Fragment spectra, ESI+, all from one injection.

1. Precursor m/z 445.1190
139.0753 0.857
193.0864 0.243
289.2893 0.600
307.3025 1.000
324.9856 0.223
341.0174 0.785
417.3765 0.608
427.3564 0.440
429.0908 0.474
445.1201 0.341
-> No annotation. RT 5.1 min.

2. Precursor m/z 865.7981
59.0625 0.033
239.2380 0.020 <C16H31O+>
551.5014 0.114 <C35H67O4+>
565.5125 0.040
566.5163 0.034 <C35H68NO4+>
575.6776 0.021
577.5172 0.147
583.5247 0.021
592.5230 0.020
865.7920 1.000 <C53H105N2O6+ (precursor)>
-> Ion formula probably C53H105N2O6+. This ion alone may not settle the call. RT 10.6 min.

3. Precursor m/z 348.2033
98.9840 0.045
113.0601 1.000 <C6H9O2+>
276.8978 0.126
294.9117 0.182
313.2658 0.081
331.1651 0.083
348.2017 0.854 <C16H30NO7+ (precursor)>
-> [M+NH4]+ of C16H26O7; a weak lead is Tetraethylene glycol dimethacrylate, C=C(C)C(=O)OCCOCCOCCOCCOC(=O)C(=C)C or something close to it. RT 5.3 min.
Chance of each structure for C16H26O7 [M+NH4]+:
Tetraethylene glycol dimethacrylate, C=C(C)C(=O)OCCOCCOCCOCCOC(=O)C(=C)C, p=0.41
other, p=0.59

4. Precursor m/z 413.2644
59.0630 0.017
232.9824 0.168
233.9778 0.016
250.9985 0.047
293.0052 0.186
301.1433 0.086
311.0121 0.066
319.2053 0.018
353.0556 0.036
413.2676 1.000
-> Ion formula probably C24H38NaO4+. RT 9.8 min.

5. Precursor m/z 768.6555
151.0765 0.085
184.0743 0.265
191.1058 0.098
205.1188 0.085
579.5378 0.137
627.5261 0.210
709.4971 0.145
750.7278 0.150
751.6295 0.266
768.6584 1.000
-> Neutral losses: NH3 to 751.6295. RT 9.6 min.

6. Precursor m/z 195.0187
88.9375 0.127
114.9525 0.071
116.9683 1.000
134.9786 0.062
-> Likely inorganic or metal-containing ion. RT 15.0 min.

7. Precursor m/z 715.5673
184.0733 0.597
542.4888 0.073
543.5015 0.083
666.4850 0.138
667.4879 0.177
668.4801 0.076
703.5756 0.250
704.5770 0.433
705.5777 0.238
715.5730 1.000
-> Tentatively the lipid SM 35:2;O2 (C40H79N2O6P, [M+H]+). RT 6.0 min.

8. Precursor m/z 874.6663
184.0725 0.030
253.0908 0.021
577.5214 0.012
601.5143 0.015
669.6080 0.010
691.6027 0.025
815.5922 0.157 <C47H85NaO7P+ loss of C3H9N>
815.6866 0.009
816.7068 0.134
874.6635 1.000 <C50H94NNaO7P+ (precursor)>
-> Tentatively the lipid PC O-42:4 (C50H94NO7P, [M+Na]+). RT 8.7 min.

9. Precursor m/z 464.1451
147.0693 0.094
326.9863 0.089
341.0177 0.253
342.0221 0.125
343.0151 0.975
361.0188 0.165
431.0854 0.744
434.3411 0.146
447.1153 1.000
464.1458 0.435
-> Unassigned. RT 8.7 min.

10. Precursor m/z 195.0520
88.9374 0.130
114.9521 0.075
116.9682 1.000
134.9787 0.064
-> Likely inorganic or metal-containing ion. RT 15.2 min.

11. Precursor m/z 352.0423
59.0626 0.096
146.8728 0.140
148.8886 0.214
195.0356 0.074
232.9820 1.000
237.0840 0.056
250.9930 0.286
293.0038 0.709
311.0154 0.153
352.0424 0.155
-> Ranked ion formulas (unconfirmed): C14H14N3O4S2+, score 0.29. RT 12.0 min.

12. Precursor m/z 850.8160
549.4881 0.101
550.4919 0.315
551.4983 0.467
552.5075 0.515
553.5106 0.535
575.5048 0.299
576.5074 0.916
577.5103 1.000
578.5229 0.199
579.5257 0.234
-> Ion formula probably C54H108NO5+. The call may need more than this one scan. RT 10.4 min.

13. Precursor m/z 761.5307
86.0978 0.041 <C5H12N+>
125.0002 0.095 <C2H6O4P+>
184.0731 1.000 <C5H15NO4P+>
184.9629 0.067
185.0757 0.395
497.3428 0.044
759.1469 0.192
-> Probably SM 38:8;O3, C43H73N2O7P, as [M+H]+. RT 6.8 min.

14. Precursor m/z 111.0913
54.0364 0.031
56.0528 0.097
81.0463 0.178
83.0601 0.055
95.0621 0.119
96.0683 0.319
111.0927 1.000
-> The ion is C6H11N2+. RT 5.3 min.

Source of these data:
Sample origin: Homo sapiens
Sample: material: fasted plasma; method: positive mode QTOF; clinical group: bipolar disorder
Dataset: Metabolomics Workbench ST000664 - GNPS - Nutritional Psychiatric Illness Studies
